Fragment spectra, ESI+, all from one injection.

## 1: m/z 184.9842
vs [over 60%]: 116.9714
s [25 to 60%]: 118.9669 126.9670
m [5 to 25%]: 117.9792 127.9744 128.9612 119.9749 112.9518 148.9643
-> Reads as inorganic or metal-containing ion. Eluted at 11.1 min.

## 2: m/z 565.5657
vs [over 60%]: 282.2774 [C18H36NO+] 310.3105
s [25 to 60%]: 327.3349 [C20H43N2O+] 283.2835 299.3047 [C18H39N2O+]
m [5 to 25%]: 311.3113 309.3236 [C20H41N2+] 565.5636 [C36H73N2O2+ (precursor)] 281.2951 328.3399 563.3752 562.3191 300.3170 158.9619
w [up to 5%]: 226.9495 158.9396
-> Tentative composition C36H73N2O2+. The call may need more than this one scan. Eluted at 10.5 min.
Structure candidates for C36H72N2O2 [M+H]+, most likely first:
0.11 N-[2-(hexadecanoylamino)ethyl]octadecanamide, CCCCCCCCCCCCCCCCCC(=O)NCCNC(=O)CCCCCCCCCCCCCCC
0.05 CCCCCCCCCCCCCCCC(=O)NCCN(CC)C(=O)CCCCCCCCCCCCCCC (in silico)
0.84 none of these

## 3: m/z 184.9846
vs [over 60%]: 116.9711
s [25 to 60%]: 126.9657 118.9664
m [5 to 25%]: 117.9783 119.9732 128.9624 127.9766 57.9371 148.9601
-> Reads as inorganic or metal-containing ion. Eluted at 11.6 min.

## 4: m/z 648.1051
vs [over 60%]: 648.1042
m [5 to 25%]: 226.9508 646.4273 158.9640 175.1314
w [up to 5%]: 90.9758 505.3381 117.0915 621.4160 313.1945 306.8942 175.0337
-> Reads as inorganic or metal-containing ion. This scan alone may not settle the call. Eluted at 11.4 min.

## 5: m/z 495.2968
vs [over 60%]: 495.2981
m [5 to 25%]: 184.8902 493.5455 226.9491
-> Composition C29H45NaO3P+; not identified further. Another ion of the same compound would help confirm this. Eluted at 9.6 min.

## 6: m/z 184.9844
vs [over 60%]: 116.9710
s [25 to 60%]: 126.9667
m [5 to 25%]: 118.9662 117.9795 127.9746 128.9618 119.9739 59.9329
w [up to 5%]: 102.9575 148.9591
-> Reads as inorganic or metal-containing ion. Eluted at 10.6 min.

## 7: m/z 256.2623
vs [over 60%]: 256.2616 [C16H34NO+ (precursor)]
m [5 to 25%]: 88.0750 [C4H10NO+] 74.0600 [C3H8NO+] 102.0894
-> Tentatively Palmitamide, CCCCCCCCCCCCCCCC(N)=O or a related isomer (C16H33NO, [M+H]+). Eluted at 8.2 min.
Structure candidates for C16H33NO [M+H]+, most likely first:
0.44 Palmitamide, CCCCCCCCCCCCCCCC(N)=O
0.10 N-tetradecylacetamide, CCCCCCCCCCCCCCNC(C)=O
0.06 amylamine-C11:0, CCCCCCCCCCC(=O)NCCCCC
0.40 none of these

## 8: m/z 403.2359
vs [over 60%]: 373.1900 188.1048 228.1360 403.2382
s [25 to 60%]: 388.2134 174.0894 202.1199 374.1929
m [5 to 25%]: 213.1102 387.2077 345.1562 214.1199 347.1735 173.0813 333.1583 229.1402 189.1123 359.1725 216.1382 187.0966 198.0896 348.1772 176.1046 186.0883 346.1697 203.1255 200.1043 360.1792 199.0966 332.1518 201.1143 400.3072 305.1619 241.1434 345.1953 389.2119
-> Mass differences fit C4H8 to 347.1735. Fragments with one fitting formula: 173.0813 C9H9N4+. Eluted at 8.1 min.

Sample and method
Organism or sample type: Mus musculus
MS platform: maXis
Preparation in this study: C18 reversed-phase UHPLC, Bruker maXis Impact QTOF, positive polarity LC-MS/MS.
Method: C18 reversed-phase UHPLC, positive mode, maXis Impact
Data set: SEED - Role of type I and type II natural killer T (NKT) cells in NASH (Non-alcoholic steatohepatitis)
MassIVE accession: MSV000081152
